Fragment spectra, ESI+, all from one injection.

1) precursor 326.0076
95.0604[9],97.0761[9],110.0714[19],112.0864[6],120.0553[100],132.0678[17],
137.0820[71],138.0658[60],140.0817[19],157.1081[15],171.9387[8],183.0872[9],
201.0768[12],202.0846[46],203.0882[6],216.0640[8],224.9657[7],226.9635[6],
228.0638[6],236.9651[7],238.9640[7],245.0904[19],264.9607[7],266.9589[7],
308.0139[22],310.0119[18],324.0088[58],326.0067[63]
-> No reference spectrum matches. No confident formula. Low-mass fragments fit 97.0761 C5H9N2+, 95.0604 C5H7N2+. RT = 261 s

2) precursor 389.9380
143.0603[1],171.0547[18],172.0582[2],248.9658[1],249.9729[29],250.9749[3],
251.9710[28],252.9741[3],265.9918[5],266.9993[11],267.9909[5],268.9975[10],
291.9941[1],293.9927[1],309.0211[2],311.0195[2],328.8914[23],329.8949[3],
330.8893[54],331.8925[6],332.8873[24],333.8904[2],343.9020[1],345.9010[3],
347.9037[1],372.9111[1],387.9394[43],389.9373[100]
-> Likely inorganic or metal-containing ion. RT = 268 s

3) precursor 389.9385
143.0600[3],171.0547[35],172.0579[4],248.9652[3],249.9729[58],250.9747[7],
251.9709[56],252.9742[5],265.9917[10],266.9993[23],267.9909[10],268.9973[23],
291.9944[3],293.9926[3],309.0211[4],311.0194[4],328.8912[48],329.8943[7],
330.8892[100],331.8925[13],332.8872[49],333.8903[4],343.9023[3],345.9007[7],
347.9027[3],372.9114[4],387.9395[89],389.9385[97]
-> Likely inorganic or metal-containing ion. RT = 271 s

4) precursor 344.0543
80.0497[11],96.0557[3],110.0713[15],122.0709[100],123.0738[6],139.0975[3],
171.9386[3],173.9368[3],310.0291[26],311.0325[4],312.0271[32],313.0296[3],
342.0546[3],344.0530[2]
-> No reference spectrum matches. No confident formula. Precursor loses CH4O to 312.0271. Low-mass fragments fit 80.0497 C5H6N+. RT = 273 s

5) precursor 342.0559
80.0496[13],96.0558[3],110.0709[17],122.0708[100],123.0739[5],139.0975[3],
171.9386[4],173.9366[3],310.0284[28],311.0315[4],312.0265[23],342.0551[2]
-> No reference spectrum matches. No confident formula. Precursor loses CH4O to 310.0284. Low-mass fragments fit 80.0496 C5H6N+. RT = 277 s

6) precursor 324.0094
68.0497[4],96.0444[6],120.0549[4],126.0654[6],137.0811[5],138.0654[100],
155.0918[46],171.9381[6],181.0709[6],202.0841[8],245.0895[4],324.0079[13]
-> C11H11BrN5O2+; most likely C11H10BrN5O2 as [M+H]+. No structure assigned. RT = 277 s.
Ranked candidates for C11H10BrN5O2 [M+H]+: 6% Nc1ncc(C(=O)C2CN=C(c3cc(Br)c[nH]3)O2)[nH]1; 4% Nc1nc(O)c(C2=CCNC(=O)c3[nH]c(Br)cc32)[nH]1; 90% other

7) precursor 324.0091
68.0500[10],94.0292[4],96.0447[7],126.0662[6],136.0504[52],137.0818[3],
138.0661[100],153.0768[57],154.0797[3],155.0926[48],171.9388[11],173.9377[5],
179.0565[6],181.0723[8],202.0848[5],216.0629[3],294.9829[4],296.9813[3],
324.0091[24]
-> C11H11BrN5O2+; most likely C11H10BrN5O2 as [M+H]+. No structure assigned. RT = 280 s

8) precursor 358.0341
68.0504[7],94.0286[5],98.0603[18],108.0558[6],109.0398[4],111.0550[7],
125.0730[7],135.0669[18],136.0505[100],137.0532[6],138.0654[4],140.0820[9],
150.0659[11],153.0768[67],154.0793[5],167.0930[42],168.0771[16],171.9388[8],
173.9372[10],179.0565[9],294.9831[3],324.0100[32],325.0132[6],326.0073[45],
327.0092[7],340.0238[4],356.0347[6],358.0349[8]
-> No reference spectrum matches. No confident formula. Precursor loses CH4O to 326.0073. Low-mass fragments fit 68.0504 C4H6N+. RT = 281 s

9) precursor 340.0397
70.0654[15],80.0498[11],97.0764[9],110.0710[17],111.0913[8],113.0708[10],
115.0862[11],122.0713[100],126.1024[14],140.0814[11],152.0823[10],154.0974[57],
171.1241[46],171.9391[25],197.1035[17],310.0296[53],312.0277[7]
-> C12H15BrN5O2+; most likely C12H14BrN5O2 as [M+H]+. No structure assigned. A better scan would help confirm this. RT = 281 s

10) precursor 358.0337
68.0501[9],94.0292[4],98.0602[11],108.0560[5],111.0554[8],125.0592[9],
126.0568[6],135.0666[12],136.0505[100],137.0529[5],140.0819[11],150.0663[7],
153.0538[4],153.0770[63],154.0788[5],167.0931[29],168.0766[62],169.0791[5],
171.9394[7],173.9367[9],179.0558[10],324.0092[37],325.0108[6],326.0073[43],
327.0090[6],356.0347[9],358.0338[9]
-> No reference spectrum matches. No confident formula. Precursor loses CH4O to 326.0073. Low-mass fragments fit 111.0554 C5H7N2O+, 68.0501 C4H6N+. RT = 284 s

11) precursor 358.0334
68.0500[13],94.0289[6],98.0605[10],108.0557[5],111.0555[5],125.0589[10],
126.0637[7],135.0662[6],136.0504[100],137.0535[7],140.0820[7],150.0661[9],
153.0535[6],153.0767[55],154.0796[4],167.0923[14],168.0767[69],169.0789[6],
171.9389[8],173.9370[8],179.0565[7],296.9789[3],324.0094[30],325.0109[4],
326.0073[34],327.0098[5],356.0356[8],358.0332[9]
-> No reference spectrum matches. No confident formula. Precursor loses CH4O to 326.0073. Low-mass fragments fit 111.0555 C5H7N2O+, 68.0500 C4H6N+. RT = 287 s

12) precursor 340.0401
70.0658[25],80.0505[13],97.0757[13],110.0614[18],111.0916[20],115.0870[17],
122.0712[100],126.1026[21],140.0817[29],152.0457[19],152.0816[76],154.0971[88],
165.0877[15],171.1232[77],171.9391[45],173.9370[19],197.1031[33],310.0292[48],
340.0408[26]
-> Tentative composition C12H15BrN5O2+. A better scan would help confirm this. RT = 287 s

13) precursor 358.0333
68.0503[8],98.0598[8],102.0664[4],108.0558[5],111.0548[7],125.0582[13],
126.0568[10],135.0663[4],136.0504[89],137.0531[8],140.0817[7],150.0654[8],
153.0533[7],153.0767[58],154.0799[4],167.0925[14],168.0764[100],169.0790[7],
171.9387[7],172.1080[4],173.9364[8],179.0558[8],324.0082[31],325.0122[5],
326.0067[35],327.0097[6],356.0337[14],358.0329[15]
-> Tentative composition C12H15BrN5O3+. The selected precursor is its M+2 isotope peak. RT = 289 s

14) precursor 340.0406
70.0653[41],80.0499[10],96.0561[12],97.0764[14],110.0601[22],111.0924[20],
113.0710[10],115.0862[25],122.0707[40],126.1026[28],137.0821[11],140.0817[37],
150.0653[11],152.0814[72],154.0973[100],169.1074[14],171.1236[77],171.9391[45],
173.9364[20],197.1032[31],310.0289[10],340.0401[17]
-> C12H15BrN5O2+; most likely C12H14BrN5O2 as [M+H]+. No structure assigned. A better scan would help confirm this. RT = 292 s

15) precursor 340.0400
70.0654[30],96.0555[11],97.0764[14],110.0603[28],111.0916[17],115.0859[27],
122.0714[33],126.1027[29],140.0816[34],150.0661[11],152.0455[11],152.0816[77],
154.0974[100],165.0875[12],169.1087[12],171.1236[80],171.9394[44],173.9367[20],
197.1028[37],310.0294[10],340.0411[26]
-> C12H15BrN5O2+; most likely C12H14BrN5O2 as [M+H]+. No structure assigned. A better scan would help confirm this. RT = 294 s

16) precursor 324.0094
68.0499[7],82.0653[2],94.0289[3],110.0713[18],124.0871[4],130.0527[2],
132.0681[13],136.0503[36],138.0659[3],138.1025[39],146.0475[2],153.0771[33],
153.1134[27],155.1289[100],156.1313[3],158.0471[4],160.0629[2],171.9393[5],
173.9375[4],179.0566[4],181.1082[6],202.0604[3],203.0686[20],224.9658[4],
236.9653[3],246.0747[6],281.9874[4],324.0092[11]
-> C11H11BrN5O2+; most likely C11H10BrN5O2 as [M+H]+. No structure assigned. Some main peaks are unassigned, so the spectrum may be mixed. RT = 295 s

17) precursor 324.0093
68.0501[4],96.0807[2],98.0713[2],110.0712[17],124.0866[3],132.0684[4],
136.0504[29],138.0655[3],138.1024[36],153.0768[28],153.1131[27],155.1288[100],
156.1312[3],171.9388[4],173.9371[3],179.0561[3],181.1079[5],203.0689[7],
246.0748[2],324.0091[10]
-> C11H11BrN5O2+; most likely C11H10BrN5O2 as [M+H]+. No structure assigned. Some main peaks are unassigned, so the spectrum may be mixed. RT = 297 s

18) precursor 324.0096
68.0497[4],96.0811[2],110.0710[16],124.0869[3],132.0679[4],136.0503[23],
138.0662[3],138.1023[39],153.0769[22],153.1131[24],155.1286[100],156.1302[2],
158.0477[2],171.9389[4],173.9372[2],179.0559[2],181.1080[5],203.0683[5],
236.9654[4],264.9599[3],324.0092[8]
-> C11H11BrN5O2+; most likely C11H10BrN5O2 as [M+H]+. No structure assigned. Some main peaks are unassigned, so the spectrum may be mixed. RT = 299 s

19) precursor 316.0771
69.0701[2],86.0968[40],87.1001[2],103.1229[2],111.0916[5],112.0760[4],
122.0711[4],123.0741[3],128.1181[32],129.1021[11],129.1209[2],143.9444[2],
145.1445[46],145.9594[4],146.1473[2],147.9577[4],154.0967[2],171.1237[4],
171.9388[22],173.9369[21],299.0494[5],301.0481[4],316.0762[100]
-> [M+H]+ of C11H18BrN5O; best candidate, uncertain: Laughine, N=C(N)NCCCCCNC(=O)c1cc(Br)c[nH]1. Class: Carboxylic acids and derivatives. RT = 301 s.
Ranked candidates for C11H18BrN5O [M+H]+: 54% Laughine, N=C(N)NCCCCCNC(=O)c1cc(Br)c[nH]1; 46% other

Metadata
Organism: Axinella (sponge)
Setting: Solomon Islands
Material: frozen sponge tissue
Extract: dichloromethane-methanol (1:1)
Method: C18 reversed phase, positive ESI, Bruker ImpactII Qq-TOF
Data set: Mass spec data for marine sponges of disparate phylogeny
